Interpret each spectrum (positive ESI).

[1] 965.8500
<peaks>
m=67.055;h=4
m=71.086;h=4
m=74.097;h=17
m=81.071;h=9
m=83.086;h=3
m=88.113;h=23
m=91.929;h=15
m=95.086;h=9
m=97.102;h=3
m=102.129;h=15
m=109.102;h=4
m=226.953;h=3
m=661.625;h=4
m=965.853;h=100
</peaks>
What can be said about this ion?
Ion formula C61H114NaO6+; adduct and structure open. This ion alone may not settle the call. Retention 17.6 min.

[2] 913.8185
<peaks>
m=71.086;h=10 C5H11+
m=81.071;h=2 C6H9+
m=83.086;h=3 C6H11+
m=85.102;h=8 C6H13+
m=90.977;h=2
m=95.086;h=13 C7H11+
m=97.102;h=6 C7H13+
m=109.102;h=6 C8H13+
m=158.965;h=2
m=607.566;h=12
m=608.567;h=5
m=629.548;h=9 C39H74NaO4+
m=630.555;h=2
m=913.820;h=100 C57H110NaO6+ (precursor)
</peaks>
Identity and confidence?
Ion formula probably C57H110NaO6+. Retention 17.6 min.

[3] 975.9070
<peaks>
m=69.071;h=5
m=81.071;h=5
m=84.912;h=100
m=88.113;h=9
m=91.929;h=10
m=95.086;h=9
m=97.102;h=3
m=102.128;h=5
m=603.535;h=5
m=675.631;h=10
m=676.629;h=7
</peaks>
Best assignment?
Ion formula C61H119N2O6+; adduct and structure open. This ion alone may not settle the call. Some main peaks are unassigned, so the spectrum may be mixed. Retention 17.6 min.

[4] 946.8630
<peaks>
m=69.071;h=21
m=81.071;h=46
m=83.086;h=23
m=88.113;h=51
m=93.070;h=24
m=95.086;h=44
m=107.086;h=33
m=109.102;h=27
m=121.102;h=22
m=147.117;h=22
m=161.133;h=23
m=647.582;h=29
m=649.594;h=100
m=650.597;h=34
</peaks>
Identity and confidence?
Small ions: 161.133 C12H17+, 121.102 C9H13+, 109.102 C8H13+, 107.086 C8H11+, 95.086 C7H11+, 93.070 C7H9+, 88.113 C5H14N+, 83.086 C6H11+, 81.071 C6H9+, 69.071 C5H9+. Retention 17.6 min.

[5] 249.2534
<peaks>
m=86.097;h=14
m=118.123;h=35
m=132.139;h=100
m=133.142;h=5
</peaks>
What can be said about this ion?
Small ions: 132.139 C7H18NO+, 118.123 C6H16NO+. Retention 17.6 min.

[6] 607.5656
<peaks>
m=57.071;h=32 C4H9+
m=67.055;h=10 C5H7+
m=69.071;h=11 C5H9+
m=71.086;h=33 C5H11+
m=81.071;h=23 C6H9+
m=83.086;h=12 C6H11+
m=85.102;h=24 C6H13+
m=91.927;h=4
m=91.934;h=9
m=95.086;h=30 C7H11+
m=97.102;h=10 C7H13+
m=109.102;h=15 C8H13+
m=267.269;h=6 C18H35O+
m=607.567;h=100 C39H75O4+ (precursor)
</peaks>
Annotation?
Likely formula C39H76O5 ([M+H-H2O]+, ion C39H75O4+). Likely class: Glycerolipids. Retention 17.6 min.

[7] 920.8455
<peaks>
m=81.071;h=25 C6H9+
m=88.113;h=30
m=90.977;h=19
m=91.928;h=22
m=95.086;h=40 C7H11+
m=109.102;h=27 C8H13+
m=121.102;h=21 C9H13+
m=133.101;h=18 C10H13+
m=135.117;h=21 C10H15+
m=147.117;h=23 C11H15+
m=161.133;h=24 C12H17+
m=623.578;h=100 C43H75O2+
m=624.579;h=28
m=647.576;h=23 C45H75O2+
</peaks>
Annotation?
Ion formula probably C61H110NO4+. Retention 17.7 min.

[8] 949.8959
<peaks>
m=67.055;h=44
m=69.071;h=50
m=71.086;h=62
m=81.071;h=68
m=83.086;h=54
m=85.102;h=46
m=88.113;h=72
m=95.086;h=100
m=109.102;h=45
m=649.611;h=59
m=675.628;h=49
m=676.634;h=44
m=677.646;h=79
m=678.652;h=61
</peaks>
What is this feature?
Ion formula C60H118NO6+; adduct and structure open. The selected precursor is its M+1 isotope peak. Retention 17.7 min.

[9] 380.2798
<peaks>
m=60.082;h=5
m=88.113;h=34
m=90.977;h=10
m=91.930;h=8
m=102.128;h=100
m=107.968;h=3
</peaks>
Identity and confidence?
Formula candidates: C22H38NO4+ (50% of fragment height). Under C22H38NO4+: fragment formulas: 102.128 C6H16N+, 88.113 C5H14N+, 60.082 C3H10N+. Retention 17.7 min.

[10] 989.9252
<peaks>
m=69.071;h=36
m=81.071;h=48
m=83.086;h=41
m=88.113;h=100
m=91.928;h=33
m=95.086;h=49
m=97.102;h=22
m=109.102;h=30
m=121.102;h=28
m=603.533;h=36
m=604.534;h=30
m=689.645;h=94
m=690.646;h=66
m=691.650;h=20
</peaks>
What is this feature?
Ion formula C63H122NO6+; adduct and structure open. The selected precursor is its M+1 isotope peak. Retention 17.8 min.

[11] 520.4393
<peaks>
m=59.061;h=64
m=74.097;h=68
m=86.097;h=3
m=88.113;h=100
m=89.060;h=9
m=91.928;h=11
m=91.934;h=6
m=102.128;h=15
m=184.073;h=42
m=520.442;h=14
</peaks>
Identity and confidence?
Small ions: 102.128 C6H16N+, 89.060 C4H9O2+, 88.113 C5H14N+, 74.097 C4H12N+, 59.061 C2H7N2+. Retention 17.8 min.

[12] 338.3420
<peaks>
m=57.071;h=27 C4H9+
m=59.061;h=49
m=60.082;h=56 C3H10N+
m=69.071;h=39 C5H9+
m=71.086;h=18 C5H11+
m=81.071;h=23 C6H9+
m=83.086;h=37 C6H11+
m=91.933;h=32
m=95.086;h=30 C7H11+
m=97.102;h=34 C7H13+
m=103.076;h=9
m=114.092;h=9 C6H12NO+
m=321.315;h=17 C22H41O+ (NH3 lost)
m=338.342;h=100 C22H44NO+ (precursor)
</peaks>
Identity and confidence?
Likely formula C22H43NO ([M+H]+, ion C22H44NO+). Retention 17.8 min.

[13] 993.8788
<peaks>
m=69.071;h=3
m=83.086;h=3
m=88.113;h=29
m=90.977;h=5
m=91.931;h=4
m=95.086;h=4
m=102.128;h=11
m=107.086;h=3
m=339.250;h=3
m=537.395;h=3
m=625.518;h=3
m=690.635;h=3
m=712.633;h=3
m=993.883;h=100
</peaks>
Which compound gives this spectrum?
Ion formula C63H118NaO6+; adduct and structure open. This ion alone may not settle the call. Retention 17.8 min.

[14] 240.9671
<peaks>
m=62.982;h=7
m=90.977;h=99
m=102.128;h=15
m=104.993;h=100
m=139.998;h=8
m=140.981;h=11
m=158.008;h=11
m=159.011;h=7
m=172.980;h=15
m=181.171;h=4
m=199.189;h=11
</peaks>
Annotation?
Reads as salt cluster ion (C4H5O6Na4+). Retention 17.8 min.

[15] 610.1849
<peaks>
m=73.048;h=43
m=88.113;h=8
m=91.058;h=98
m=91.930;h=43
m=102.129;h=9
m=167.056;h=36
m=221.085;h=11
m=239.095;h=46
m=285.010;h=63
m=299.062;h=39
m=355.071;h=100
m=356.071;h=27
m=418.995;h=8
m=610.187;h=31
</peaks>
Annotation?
Reads as siloxane background ion. Retention 17.9 min.

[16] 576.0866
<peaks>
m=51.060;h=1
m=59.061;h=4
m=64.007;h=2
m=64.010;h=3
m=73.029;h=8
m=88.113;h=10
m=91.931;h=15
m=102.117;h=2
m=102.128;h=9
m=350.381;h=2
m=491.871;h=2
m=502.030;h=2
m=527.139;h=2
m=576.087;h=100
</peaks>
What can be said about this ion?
Small ions: 102.128 C6H16N+, 88.113 C5H14N+, 73.029 C3H5O2+, 59.061 C2H7N2+. Retention 17.9 min.

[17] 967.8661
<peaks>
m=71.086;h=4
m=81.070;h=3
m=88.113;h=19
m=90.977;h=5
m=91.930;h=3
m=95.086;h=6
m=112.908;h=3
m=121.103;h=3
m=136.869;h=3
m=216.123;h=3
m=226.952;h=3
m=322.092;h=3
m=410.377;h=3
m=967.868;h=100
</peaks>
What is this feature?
Ion formula C61H116NaO6+; adduct and structure open. This ion alone may not settle the call. Retention 17.9 min.

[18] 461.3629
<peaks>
m=57.071;h=62 C4H9+
m=59.061;h=63
m=71.086;h=79 C5H11+
m=85.102;h=100 C6H13+
m=88.113;h=11
m=90.977;h=10
m=91.932;h=5
m=99.117;h=7 C7H15+
m=104.993;h=7
m=149.024;h=91 C8H5O3+
m=172.980;h=6
m=224.820;h=6
m=240.968;h=10
m=389.930;h=6
</peaks>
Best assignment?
[M+H]+ of C29H48O4; a weak lead is CC(C)CCCCCCCCOC(=O)c1ccccc1C(=O)OCCCCCCCC(C)C or something close to it. Retention 17.9 min.
Ranked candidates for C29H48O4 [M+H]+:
- CC(C)CCCCCCCCOC(=O)c1ccccc1C(=O)OCCCCCCCC(C)C: 8%
- 1-O-decyl 2-O-undecyl benzene-1,2-dicarboxylate, CCCCCCCCCCCOC(=O)c1ccccc1C(=O)OCCCCCCCCCC: 8%
- CC(C)CCCCCCCCCCOC(=O)c1ccccc1C(=O)OCCCCCC(C)C: 5%
- 1-O-decyl 2-O-(9-methyldecyl) benzene-1,2-dicarboxylate, CCCCCCCCCCOC(=O)c1ccccc1C(=O)OCCCCCCCCC(C)C: 4%
- 2-O-(8-methylnonyl) 1-O-undecyl benzene-1,2-dicarboxylate, CCCCCCCCCCCOC(=O)c1ccccc1C(=O)OCCCCCCCC(C)C: 3%
- not listed: 72%

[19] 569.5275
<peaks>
m=59.061;h=100 C2H7N2+
m=73.029;h=3
m=88.113;h=37 C5H14N+
m=89.060;h=17
m=90.978;h=3
m=91.928;h=8
m=91.934;h=11
m=102.128;h=4 C6H16N+
m=133.086;h=9
m=371.229;h=9
</peaks>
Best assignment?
Ion formula probably C34H69N2O4+. This ion alone may not settle the call. Retention 18.0 min.

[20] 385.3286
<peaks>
m=57.071;h=61 C4H9+
m=59.061;h=70
m=71.087;h=61 C5H11+
m=85.102;h=37 C6H13+
m=87.045;h=10 C4H7O2+
m=88.112;h=26
m=91.928;h=28
m=91.934;h=19
m=101.060;h=69 C5H9O2+
m=103.076;h=83 C5H11O2+
m=111.045;h=100 C6H7O2+
m=129.055;h=94 C6H9O3+
m=147.065;h=25 C6H11O4+
m=185.118;h=57 C10H17O3+
</peaks>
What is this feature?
Likely formula C23H44O4 ([M+H]+, ion C23H45O4+). Retention 18.0 min.
Ranked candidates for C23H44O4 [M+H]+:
- CCCCCCCCCCCCCOC(=O)CCCCC(=O)OCC(C)C (in silico): 8%
- CCCCCCCCCCCCCOC(=O)CCCCC(=O)OCCCC (in silico): 3%
- not listed: 89%

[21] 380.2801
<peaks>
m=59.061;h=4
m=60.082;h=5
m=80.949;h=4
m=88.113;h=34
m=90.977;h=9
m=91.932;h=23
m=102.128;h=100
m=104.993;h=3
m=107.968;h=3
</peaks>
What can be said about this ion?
Formula candidates: C22H38NO4+ (52% of fragment height). Top candidate: [M+H]+ of C22H37NO4. Under C22H38NO4+: fragment formulas: 102.128 C6H16N+, 88.113 C5H14N+, 60.082 C3H10N+. Retention 18.1 min.

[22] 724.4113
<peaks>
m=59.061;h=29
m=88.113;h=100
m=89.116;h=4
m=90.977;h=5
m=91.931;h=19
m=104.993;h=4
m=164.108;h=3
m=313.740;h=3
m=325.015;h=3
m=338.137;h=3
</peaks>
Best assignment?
Small ions: 88.113 C5H14N+, 59.061 C2H7N2+. Retention 18.1 min.

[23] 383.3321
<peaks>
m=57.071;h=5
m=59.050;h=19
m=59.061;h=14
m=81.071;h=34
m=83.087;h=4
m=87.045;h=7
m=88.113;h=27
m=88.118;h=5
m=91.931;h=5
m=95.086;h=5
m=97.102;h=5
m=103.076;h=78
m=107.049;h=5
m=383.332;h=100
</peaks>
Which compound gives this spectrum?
Ion formula probably C27H43O+. The call may need more than this one scan. Retention 18.1 min.

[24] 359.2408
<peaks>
m=57.071;h=8 C4H9+
m=59.061;h=1
m=71.086;h=6 C5H11+
m=81.071;h=4 C6H9+
m=85.102;h=5 C6H13+
m=88.113;h=1
m=91.931;h=2
m=95.086;h=5 C7H11+
m=97.102;h=1 C7H13+
m=109.101;h=1 C8H13+
m=267.270;h=1
m=341.306;h=11
m=342.308;h=2
m=359.241;h=100 C17H36NaO6+ (precursor)
</peaks>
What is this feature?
Likely formula C17H36O6 ([M+Na]+, ion C17H36NaO6+). Likely class: Organooxygen compounds. This ion alone may not settle the call. Retention 18.2 min.

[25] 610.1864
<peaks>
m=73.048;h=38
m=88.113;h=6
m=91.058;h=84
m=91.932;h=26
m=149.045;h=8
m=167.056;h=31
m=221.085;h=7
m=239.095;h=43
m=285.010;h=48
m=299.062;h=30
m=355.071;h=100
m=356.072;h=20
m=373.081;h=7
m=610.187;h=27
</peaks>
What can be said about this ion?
Reads as siloxane background ion. Retention 18.2 min.

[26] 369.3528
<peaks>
m=59.061;h=15
m=69.071;h=20 C5H9+
m=81.071;h=27 C6H9+
m=88.113;h=18
m=91.930;h=29
m=95.086;h=34 C7H11+
m=109.102;h=26 C8H13+
m=119.086;h=14 C9H11+
m=135.117;h=22 C10H15+
m=147.118;h=28 C11H15+
m=149.133;h=15 C11H17+
m=161.133;h=34 C12H17+
m=175.149;h=14 C13H19+
m=369.352;h=100 C27H45+ (precursor)
</peaks>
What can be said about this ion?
[M+H-2H2O]+ of C27H48O2; a weak lead is 5-beta-cholestan-3-beta,6-beta-diol, CC(C)CCCC(C)C1CCC2C3CC(O)C4CC(O)CCC4(C)C3CCC12C or something close to it. Retention 18.3 min.

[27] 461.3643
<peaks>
m=57.071;h=75 C4H9+
m=59.061;h=66
m=71.086;h=73 C5H11+
m=85.102;h=100 C6H13+
m=88.113;h=10
m=90.977;h=14
m=91.932;h=8
m=99.117;h=11 C7H15+
m=104.993;h=13
m=107.967;h=6
m=141.164;h=7 C10H21+
m=149.024;h=81 C8H5O3+
m=199.044;h=6
m=240.968;h=10
</peaks>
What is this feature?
[M+H]+ of C29H48O4; a weak lead is CC(C)CCCCCCCCOC(=O)c1ccccc1C(=O)OCCCCCCCC(C)C or something close to it. Likely class: Benzene and substituted derivatives. Retention 18.3 min.
Ranked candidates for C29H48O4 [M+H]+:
- CC(C)CCCCCCCCOC(=O)c1ccccc1C(=O)OCCCCCCCC(C)C: 8%
- 1-O-decyl 2-O-undecyl benzene-1,2-dicarboxylate, CCCCCCCCCCCOC(=O)c1ccccc1C(=O)OCCCCCCCCCC: 8%
- CC(C)CCCCCCCCCCOC(=O)c1ccccc1C(=O)OCCCCCC(C)C: 5%
- 1-O-decyl 2-O-(9-methyldecyl) benzene-1,2-dicarboxylate, CCCCCCCCCCOC(=O)c1ccccc1C(=O)OCCCCCCCCC(C)C: 4%
- 2-O-(8-methylnonyl) 1-O-undecyl benzene-1,2-dicarboxylate, CCCCCCCCCCCOC(=O)c1ccccc1C(=O)OCCCCCCCC(C)C: 3%
- not listed: 72%

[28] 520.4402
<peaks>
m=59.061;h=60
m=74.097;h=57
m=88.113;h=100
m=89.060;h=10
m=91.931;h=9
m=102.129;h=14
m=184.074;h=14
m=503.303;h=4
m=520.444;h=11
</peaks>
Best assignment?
Small ions: 102.129 C6H16N+, 89.060 C4H9O2+, 88.113 C5H14N+, 74.097 C4H12N+, 59.061 C2H7N2+. Retention 18.3 min.

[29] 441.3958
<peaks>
m=57.071;h=42 C4H9+
m=59.061;h=100
m=71.086;h=80 C5H11+
m=83.050;h=7 C5H7O+
m=85.102;h=38 C6H13+
m=87.045;h=7 C4H7O2+
m=88.113;h=34
m=101.060;h=61 C5H9O2+
m=102.128;h=18
m=111.045;h=57 C6H7O2+
m=129.055;h=70 C6H9O3+
m=147.066;h=40 C6H11O4+
m=241.179;h=7 C14H25O3+
m=311.259;h=8 C19H35O3+
</peaks>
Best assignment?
Likely formula C27H52O4 ([M+H]+, ion C27H53O4+). Likely class: Fatty Acyls. Retention 18.4 min.
Ranked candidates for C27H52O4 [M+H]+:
- CCCCCCCCCCCCCOC(=O)CCCCC(=O)OCCCCCCCC (in silico): 14%
- not listed: 86%

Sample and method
Sample origin: Homo sapiens
MS platform: Q-Exactive
Preparation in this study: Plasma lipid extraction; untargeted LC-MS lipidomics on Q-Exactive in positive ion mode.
Method: positive mode LC-MS, Q-Exactive
Material: plasma
Clinical group: normal control
Project: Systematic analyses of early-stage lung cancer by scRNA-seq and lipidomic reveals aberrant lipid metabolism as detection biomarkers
